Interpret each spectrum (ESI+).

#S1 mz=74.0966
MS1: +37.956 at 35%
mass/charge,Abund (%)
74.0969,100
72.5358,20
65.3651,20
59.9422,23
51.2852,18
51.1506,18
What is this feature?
Ion formula C4H12N+; adduct and structure open. A better scan would help confirm this. Much of the strong signal is not assigned to this ion. Retention time: 12.4 min. Collision energy 35.

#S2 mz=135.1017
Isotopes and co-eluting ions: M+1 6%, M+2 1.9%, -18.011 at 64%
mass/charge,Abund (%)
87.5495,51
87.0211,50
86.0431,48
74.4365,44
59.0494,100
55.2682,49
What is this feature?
Likely formula C6H14O3 ([M+H]+, ion C6H15O3+). Much of the strong signal is not assigned to this ion. Retention time: 12.4 min. Collision energy 35.

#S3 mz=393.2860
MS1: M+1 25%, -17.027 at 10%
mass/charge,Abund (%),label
376.2613,100,C21H34N3O3+ (loss of NH3)
302.1891,6,
215.8757,4,
211.7778,5,
209.1287,5,C11H17N2O2+
179.1230,5,
176.8756,10,
117.9574,5,
112.8962,10,
111.9555,5,
57.0702,5,C4H9+
What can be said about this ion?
[M+NH4]+ of C21H33N3O3; a weak lead is CC(C)(C)C(=O)Nc1cc(NC(=O)C(C)(C)C)cc(NC(=O)C(C)(C)C)c1 or something close to it. Likely class: Benzene and substituted derivatives. (p = 0.51). Retention time: 12.4 min. Collision energy 35.
Structure candidates for C21H33N3O3 [M+NH4]+, most likely first: 42% CC(C)(C)C(=O)Nc1cc(NC(=O)C(C)(C)C)cc(NC(=O)C(C)(C)C)c1 | 58% something else

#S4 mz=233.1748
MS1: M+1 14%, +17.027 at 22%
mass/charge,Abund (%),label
176.8761,13,
70.0521,7,
69.8792,6,
59.0495,37,C3H7O+
57.0338,100,C3H5O+
What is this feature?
Tentative composition C12H25O4+. (p = 0.88). Retention time: 12.3 min. Collision energy 35.
Structure candidates, most likely first: 4% CC(O)COC(C)COCC(C)OCC(C)O as [M+H-H2O]+ | 4% Tetrapropylene glycol, CC(O)COC(C)COC(C)COC(C)CO as [M+H-H2O]+ | 3% CC=COCC(C)OCC(C)OCC(C)O as [M+H]+ | 89% something else

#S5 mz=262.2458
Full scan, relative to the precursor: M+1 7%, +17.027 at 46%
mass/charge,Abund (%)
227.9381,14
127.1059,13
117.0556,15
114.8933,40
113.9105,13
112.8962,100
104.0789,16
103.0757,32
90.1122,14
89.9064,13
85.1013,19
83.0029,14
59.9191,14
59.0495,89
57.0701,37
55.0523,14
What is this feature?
Ion formula C15H33O3+; adduct and structure open. What was isolated is the M+1 isotope of that ion. Retention time: 12.4 min. Collision energy 35.

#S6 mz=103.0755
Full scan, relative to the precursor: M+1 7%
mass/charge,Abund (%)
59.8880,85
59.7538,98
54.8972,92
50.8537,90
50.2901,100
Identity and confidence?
Tentative composition C5H11O2+. A better scan would help confirm this. Much of the strong signal is not assigned to this ion. Retention time: 12.5 min. Collision energy 35.

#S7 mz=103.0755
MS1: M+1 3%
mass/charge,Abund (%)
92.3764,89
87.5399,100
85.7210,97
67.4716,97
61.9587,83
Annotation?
Ion formula C5H11O2+; adduct and structure open. A better scan would help confirm this. Much of the strong signal is not assigned to this ion. Retention time: 12.4 min. Collision energy 35.

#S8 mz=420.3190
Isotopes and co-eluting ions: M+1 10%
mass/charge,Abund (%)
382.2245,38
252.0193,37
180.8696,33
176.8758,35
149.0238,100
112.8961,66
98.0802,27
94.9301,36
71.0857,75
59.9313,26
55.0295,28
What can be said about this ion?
Ion formula C26H43O4+; adduct and structure open. What was isolated is the M+1 isotope of that ion. Retention time: 12.4 min. Collision energy 35.

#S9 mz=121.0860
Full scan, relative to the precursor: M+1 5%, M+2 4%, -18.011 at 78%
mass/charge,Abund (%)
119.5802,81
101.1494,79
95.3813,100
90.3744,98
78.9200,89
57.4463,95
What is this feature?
Tentative composition C5H13O3+. A better scan would help confirm this. Much of the strong signal is not assigned to this ion. Retention time: 12.4 min. Collision energy 35.

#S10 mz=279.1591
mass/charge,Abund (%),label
267.2372,2,
259.1563,2,
231.0630,2,
219.0578,9,
209.9159,2,
201.0469,6,
178.8735,3,
173.0519,3,
151.8449,2,
149.0239,100,C8H5O3+
145.9885,2,
121.9680,2,
121.0865,5,C5H13O3+
121.0287,4,C7H5O2+
111.9836,2,
104.1300,2,
104.0790,5,
103.0759,21,C5H11O2+
95.8837,2,
91.9656,2,
85.1015,7,C6H13+
72.0892,3,
71.0859,11,C5H11+
60.0528,5,
59.0495,33,C3H7O+
59.0010,2,
57.0703,20,C4H9+
51.9848,2,
Identity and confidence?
Likely formula C16H22O4 ([M+H]+, ion C16H23O4+). Likely class: Benzene and substituted derivatives. (p = 0.79) The spectrum may be mixed. Retention time: 12.5 min. Collision energy 35.
Structure candidates for C16H22O4 [M+H]+, most likely first: 10% Diisobutyl phthalate, CC(C)COC(=O)c1ccccc1C(=O)OCC(C)C | 9% Octyl hydrogen phthalate, CCCCCCCCOC(=O)c1ccccc1C(=O)O | 6% Dibutyl phthalate, CCCCOC(=O)c1ccccc1C(=O)OCCCC | 75% something else

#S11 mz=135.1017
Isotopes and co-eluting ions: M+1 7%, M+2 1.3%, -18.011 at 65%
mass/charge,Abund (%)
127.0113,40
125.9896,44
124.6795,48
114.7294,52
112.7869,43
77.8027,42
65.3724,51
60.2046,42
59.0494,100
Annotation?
Likely formula C6H14O3 ([M+H]+, ion C6H15O3+). Much of the strong signal is not assigned to this ion. Retention time: 12.3 min. Collision energy 35.

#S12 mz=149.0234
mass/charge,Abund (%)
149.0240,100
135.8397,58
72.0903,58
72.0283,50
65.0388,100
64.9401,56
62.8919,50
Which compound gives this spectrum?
Ion formula C8H5O3+; adduct and structure open. Possibly formed in the source. Much of the strong signal is not assigned to this ion. Retention time: 12.4 min. Collision energy 35.

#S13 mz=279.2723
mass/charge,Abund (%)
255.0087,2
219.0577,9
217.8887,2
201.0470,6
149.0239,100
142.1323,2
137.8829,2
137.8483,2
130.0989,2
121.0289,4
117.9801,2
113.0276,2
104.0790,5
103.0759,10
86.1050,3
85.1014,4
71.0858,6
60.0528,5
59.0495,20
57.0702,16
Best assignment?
Ion formula C15H36NO3+; adduct and structure open. What was isolated is the M+1 isotope of that ion. The spectrum may be mixed. Retention time: 12.4 min. Collision energy 35.

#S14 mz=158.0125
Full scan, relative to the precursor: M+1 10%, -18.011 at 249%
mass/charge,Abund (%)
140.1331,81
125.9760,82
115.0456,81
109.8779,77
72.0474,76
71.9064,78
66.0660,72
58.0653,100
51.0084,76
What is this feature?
Likely inorganic or metal-containing ion. A better scan would help confirm this. (p = 0.78). Retention time: 12.4 min. Collision energy 35.

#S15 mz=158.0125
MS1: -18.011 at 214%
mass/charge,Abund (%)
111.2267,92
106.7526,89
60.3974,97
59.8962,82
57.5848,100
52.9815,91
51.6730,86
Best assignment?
Likely inorganic or metal-containing ion. A better scan would help confirm this. (p = 0.78). Retention time: 12.4 min. Collision energy 35.

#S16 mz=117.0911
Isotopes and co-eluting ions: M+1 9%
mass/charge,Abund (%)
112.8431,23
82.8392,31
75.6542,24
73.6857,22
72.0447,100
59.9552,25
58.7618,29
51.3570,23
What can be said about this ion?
Likely formula C6H12O2 ([M+H]+, ion C6H13O2+). Much of the strong signal is not assigned to this ion. Retention time: 12.5 min. Collision energy 35.

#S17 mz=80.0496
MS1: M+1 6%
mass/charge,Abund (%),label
80.0499,100,C5H6N+ (precursor)
77.1698,2,
64.2886,2,
58.2928,2,
53.0390,10,C4H5+ (loss of HCN)
52.6847,1,
Annotation?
Ion formula C5H6N+; adduct and structure open. A better scan would help confirm this. (p = 0.97). Retention time: 12.5 min. Collision energy 35.

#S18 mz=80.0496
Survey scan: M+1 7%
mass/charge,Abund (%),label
80.0499,100,C5H6N+ (precursor)
74.6928,2,
74.3212,2,
53.0390,9,C4H5+ (loss of HCN)
What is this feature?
Ion formula C5H6N+; adduct and structure open. A better scan would help confirm this. (p = 0.98). Retention time: 12.4 min. Collision energy 35.

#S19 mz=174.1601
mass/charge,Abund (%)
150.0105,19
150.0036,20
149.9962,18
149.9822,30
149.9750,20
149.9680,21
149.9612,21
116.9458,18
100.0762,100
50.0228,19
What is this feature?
Ion formula C8H20N3O+; adduct and structure open. A better scan would help confirm this. Much of the strong signal is not assigned to this ion. The spectrum may be mixed. Retention time: 12.4 min. Collision energy 35.

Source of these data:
Organism: Vibrio cholerae
Mass spectrometer: Thermo Fusion Orbitrap
This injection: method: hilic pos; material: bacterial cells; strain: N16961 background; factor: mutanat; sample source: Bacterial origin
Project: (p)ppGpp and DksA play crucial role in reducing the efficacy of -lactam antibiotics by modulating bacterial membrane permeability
